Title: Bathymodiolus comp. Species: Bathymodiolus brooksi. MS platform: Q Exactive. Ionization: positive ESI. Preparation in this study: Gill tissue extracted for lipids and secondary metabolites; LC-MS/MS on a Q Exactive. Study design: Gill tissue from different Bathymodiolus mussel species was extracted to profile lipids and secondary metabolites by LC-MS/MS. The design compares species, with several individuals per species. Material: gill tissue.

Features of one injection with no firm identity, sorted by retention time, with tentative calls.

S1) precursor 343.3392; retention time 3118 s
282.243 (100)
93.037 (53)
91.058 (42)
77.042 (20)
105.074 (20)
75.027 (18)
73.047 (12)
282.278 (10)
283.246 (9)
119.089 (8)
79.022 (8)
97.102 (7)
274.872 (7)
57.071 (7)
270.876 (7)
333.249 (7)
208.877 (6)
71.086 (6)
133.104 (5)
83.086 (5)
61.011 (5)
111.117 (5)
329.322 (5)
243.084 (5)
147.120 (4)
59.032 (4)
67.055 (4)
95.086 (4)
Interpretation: Fragments with one fitting formula: 97.102 C7H13+, 83.086 C6H11+, 71.086 C5H11+.

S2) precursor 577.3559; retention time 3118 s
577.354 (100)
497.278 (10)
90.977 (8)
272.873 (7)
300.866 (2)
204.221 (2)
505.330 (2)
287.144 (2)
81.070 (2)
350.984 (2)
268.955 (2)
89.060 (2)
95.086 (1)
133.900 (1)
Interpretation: Fragments with one fitting formula: 95.086 C7H11+, 89.060 C4H9O2+, 81.070 C6H9+.

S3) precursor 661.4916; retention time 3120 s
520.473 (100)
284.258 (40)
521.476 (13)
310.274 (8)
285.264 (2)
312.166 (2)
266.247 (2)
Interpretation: Ion C35H70N2O7P+, likely [M+H]+ of C35H69N2O7P; structure open.
Peak assignments: m/z 520.473 C33H62NO3+; m/z 310.274 C19H36NO2+; m/z 284.258 C17H34NO2+

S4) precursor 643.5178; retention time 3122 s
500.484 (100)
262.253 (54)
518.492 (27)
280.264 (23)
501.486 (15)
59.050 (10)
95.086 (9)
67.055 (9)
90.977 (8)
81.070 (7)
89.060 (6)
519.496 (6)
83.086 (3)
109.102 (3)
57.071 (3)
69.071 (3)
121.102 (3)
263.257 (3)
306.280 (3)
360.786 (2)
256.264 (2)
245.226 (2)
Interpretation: Tentatively CCCCCCCCCC=CCCC=CC(O)C(COP(=O)(O)CCN)NC(=O)CCCCCCCCCCCCCCC or a related isomer (C36H71N2O5P, [M+H]+).
Structure candidates for C36H71N2O5P [M+H]+, most likely first: CCCCCCCCCC=CCCC=CC(O)C(COP(=O)(O)CCN)NC(=O)CCCCCCCCCCCCCCC, p=0.38; none of these, p=0.62
Peak assignments: m/z 500.484 C34H62NO+; m/z 280.264 C18H34NO+; m/z 262.253 C18H32N+; m/z 95.086 C7H11+; m/z 81.070 C6H9+; m/z 67.055 C5H7+; m/z 59.050 C3H7O+

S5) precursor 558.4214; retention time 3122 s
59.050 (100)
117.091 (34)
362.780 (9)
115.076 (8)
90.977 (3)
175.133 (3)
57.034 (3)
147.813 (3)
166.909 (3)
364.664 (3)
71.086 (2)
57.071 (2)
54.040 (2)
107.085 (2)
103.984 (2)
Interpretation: Tentatively PPG (9), CC(O)COC(C)COC(C)COC(C)COC(C)COC(C)COC(C)COC(C)COC(C)CO (C27H56O10, [M+NH4]+). Class: Organooxygen compounds.
Structure candidates for C27H56O10 [M+NH4]+, most likely first: PPG (9), CC(O)COC(C)COC(C)COC(C)COC(C)COC(C)COC(C)COC(C)COC(C)CO, p=0.58; none of these, p=0.42
Peak assignments: m/z 117.091 C6H13O2+; m/z 115.076 C6H11O2+; m/z 59.050 C3H7O+

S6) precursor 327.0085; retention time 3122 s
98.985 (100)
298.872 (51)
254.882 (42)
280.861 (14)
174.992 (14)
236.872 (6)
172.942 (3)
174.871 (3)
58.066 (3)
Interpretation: Ion formula probably C9H19Cl3O4P+.

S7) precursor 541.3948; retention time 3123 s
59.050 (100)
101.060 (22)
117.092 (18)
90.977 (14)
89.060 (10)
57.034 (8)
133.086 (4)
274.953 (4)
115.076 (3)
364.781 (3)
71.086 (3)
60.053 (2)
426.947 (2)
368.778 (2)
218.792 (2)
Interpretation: Tentatively PPG (9), CC(O)COC(C)COC(C)COC(C)COC(C)COC(C)COC(C)COC(C)COC(C)CO (C27H56O10, [M+H]+). Class: Organooxygen compounds.
Structure candidates for C27H56O10 [M+H]+, most likely first: PPG (9), CC(O)COC(C)COC(C)COC(C)COC(C)COC(C)COC(C)COC(C)COC(C)CO, p=0.63; none of these, p=0.37
Peak assignments: m/z 117.092 C6H13O2+; m/z 101.060 C5H9O2+; m/z 89.060 C4H9O2+; m/z 59.050 C3H7O+; m/z 57.034 C3H5O+

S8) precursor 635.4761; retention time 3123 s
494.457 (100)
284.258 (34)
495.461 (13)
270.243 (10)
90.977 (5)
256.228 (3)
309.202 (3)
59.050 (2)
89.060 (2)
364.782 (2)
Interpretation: Probably PE-Cer 31:1;O3, C33H67N2O7P, as [M+H]+.
Peak assignments: m/z 494.457 C31H60NO3+; m/z 284.258 C17H34NO2+; m/z 270.243 C16H32NO2+

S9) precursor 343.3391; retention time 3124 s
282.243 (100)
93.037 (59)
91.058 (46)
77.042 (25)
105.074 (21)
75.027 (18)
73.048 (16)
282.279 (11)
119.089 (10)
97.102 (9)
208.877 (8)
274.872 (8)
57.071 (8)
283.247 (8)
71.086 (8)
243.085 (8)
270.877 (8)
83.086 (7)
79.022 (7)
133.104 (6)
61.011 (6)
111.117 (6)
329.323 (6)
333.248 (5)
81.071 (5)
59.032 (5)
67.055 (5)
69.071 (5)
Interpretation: Fragments with one fitting formula: 111.117 C8H15+, 97.102 C7H13+, 83.086 C6H11+, 81.071 C6H9+, 71.086 C5H11+.

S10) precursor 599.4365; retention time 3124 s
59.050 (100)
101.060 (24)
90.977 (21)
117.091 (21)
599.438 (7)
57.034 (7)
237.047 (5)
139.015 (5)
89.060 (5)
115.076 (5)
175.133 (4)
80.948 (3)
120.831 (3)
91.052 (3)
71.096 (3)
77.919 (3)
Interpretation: Tentatively CC(O)COC(C)COC(C)COC(C)COC(C)COCC(C)OCC(C)OCC(C)OCC(C)OCC(C)O or a related isomer (C30H62O11, [M+H]+). Class: Organooxygen compounds.
Structure candidates for C30H62O11 [M+H]+, most likely first: PPG (10), CC(O)COC(C)COC(C)COC(C)COC(C)COC(C)COC(C)COC(C)COC(C)COC(C)CO, p=0.30; CC(O)COC(C)COC(C)COC(C)COC(C)COCC(C)OCC(C)OCC(C)OCC(C)OCC(C)O, p=0.13; none of these, p=0.57
Peak assignments: m/z 599.438 C30H63O11+ precursor; m/z 117.091 C6H13O2+; m/z 115.076 C6H11O2+; m/z 101.060 C5H9O2+; m/z 89.060 C4H9O2+; m/z 59.050 C3H7O+; m/z 57.034 C3H5O+

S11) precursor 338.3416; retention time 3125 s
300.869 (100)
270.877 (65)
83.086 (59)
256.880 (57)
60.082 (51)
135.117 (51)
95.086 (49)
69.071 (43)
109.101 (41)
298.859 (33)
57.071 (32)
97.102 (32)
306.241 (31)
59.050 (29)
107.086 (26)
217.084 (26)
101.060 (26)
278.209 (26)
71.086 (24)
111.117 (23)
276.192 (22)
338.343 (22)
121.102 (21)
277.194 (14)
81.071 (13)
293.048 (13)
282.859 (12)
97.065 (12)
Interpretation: Composition C22H44NO+; not identified further.
Peak assignments: m/z 338.343 C22H44NO+ precursor; m/z 135.117 C10H15+; m/z 121.102 C9H13+; m/z 111.117 C8H15+; m/z 109.101 C8H13+; m/z 107.086 C8H11+; m/z 97.102 C7H13+; m/z 97.065 C6H9O+; m/z 95.086 C7H11+; m/z 83.086 C6H11+; m/z 81.071 C6H9+; m/z 71.086 C5H11+; m/z 69.071 C5H9+; m/z 60.082 C3H10N+; m/z 59.050 C3H7O+; m/z 57.071 C4H9+

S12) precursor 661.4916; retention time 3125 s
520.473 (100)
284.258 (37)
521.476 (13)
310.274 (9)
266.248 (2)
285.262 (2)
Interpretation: Ion C35H70N2O7P+, likely [M+H]+ of C35H69N2O7P; structure open.
Peak assignments: m/z 520.473 C33H62NO3+; m/z 310.274 C19H36NO2+; m/z 284.258 C17H34NO2+

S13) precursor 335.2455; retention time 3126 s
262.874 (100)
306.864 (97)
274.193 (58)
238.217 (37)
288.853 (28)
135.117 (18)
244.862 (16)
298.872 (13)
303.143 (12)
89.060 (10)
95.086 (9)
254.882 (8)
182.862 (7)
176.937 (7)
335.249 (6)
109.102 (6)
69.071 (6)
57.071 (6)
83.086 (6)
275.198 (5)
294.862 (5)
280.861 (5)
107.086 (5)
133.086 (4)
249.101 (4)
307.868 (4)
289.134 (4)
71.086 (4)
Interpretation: Fragments with one fitting formula: 135.117 C10H15+, 109.102 C8H13+, 95.086 C7H11+, 89.060 C4H9O2+, 83.086 C6H11+.

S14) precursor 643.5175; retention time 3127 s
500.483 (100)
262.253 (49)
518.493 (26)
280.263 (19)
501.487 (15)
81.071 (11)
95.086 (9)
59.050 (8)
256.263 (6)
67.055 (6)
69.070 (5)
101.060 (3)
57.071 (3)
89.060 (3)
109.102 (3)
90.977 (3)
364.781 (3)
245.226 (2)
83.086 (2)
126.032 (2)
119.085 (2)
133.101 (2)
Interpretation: Tentatively CCCCCCCCCC=CCCC=CC(O)C(COP(=O)(O)CCN)NC(=O)CCCCCCCCCCCCCCC or a related isomer (C36H71N2O5P, [M+H]+). Class: Sphingolipids.
Structure candidates for C36H71N2O5P [M+H]+, most likely first: CCCCCCCCCC=CCCC=CC(O)C(COP(=O)(O)CCN)NC(=O)CCCCCCCCCCCCCCC, p=0.38; none of these, p=0.62
Peak assignments: m/z 518.493 C34H64NO2+; m/z 500.483 C34H62NO+; m/z 280.263 C18H34NO+; m/z 262.253 C18H32N+; m/z 256.263 C16H34NO+; m/z 95.086 C7H11+; m/z 81.071 C6H9+; m/z 69.070 C5H9+; m/z 67.055 C5H7+; m/z 59.050 C3H7O+

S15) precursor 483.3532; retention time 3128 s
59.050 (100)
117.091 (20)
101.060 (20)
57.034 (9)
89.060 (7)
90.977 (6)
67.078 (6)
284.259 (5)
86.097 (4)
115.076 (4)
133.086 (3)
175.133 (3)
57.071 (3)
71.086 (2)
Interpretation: Likely PPG (8), CC(O)COC(C)COC(C)COC(C)COC(C)COC(C)COC(C)COC(C)CO or a close isomer (C24H50O9, [M+H]+). Class: Organooxygen compounds.
Structure candidates for C24H50O9 [M+H]+, most likely first: PPG (8), CC(O)COC(C)COC(C)COC(C)COC(C)COC(C)COC(C)COC(C)CO, p=0.21; CC(O)COC(C)COC(C)COC(C)COCC(C)OCC(C)OCC(C)OCC(C)O, p=0.13; none of these, p=0.66
Peak assignments: m/z 117.091 C6H13O2+; m/z 101.060 C5H9O2+; m/z 89.060 C4H9O2+; m/z 59.050 C3H7O+; m/z 57.034 C3H5O+

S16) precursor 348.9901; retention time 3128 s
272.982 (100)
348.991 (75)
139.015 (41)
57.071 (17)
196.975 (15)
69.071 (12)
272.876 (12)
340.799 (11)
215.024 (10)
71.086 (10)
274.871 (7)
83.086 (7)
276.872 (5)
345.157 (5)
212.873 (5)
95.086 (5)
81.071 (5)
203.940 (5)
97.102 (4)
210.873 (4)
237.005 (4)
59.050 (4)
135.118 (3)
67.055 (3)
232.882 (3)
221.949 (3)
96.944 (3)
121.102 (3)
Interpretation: Likely Tris(1-chloro-2-propyl)phosphate, CC(CCl)OP(=O)(OC(C)CCl)OC(C)CCl or a close isomer (C9H18Cl3O4P, [M+Na]+).
Structure candidates for C9H18Cl3O4P [M+Na]+, most likely first: Tris(1-chloro-2-propyl)phosphate, CC(CCl)OP(=O)(OC(C)CCl)OC(C)CCl, p=0.30; Tris(3-chloropropyl) phosphate, O=P(OCCCCl)(OCCCCl)OCCCCl, p=0.05; bis(1-chloropropan-2-yl) 2-chloropropyl phosphate, CC(Cl)COP(=O)(OC(C)CCl)OC(C)CCl, p=0.04; Tris(2-chloropropyl) phosphate, CC(Cl)COP(=O)(OCC(C)Cl)OCC(C)Cl, p=0.03; none of these, p=0.58
Peak assignments: m/z 348.991 C9H18Cl3NaO4P+ precursor; m/z 97.102 C7H13+; m/z 95.086 C7H11+; m/z 83.086 C6H11+; m/z 81.071 C6H9+; m/z 71.086 C5H11+; m/z 69.071 C5H9+; m/z 57.071 C4H9+

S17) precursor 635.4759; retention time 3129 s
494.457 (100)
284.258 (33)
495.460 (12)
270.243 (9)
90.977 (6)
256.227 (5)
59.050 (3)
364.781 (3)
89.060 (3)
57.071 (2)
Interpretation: Probably PE-Cer 31:1;O3, C33H67N2O7P, as [M+H]+.
Peak assignments: m/z 494.457 C31H60NO3+; m/z 284.258 C17H34NO2+; m/z 270.243 C16H32NO2+; m/z 256.227 C15H30NO2+

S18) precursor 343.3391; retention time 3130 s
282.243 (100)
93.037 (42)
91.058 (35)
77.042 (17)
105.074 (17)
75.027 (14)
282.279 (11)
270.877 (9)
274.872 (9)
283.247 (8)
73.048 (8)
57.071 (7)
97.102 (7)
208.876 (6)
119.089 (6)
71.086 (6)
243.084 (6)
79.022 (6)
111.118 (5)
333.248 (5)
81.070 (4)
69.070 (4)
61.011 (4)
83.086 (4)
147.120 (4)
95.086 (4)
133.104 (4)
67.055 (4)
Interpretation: Fragments with one fitting formula: 111.118 C8H15+, 97.102 C7H13+, 71.086 C5H11+.

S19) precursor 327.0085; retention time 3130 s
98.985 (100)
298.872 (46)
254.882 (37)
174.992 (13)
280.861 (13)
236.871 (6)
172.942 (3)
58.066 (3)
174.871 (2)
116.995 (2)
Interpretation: Ion formula probably C9H19Cl3O4P+.
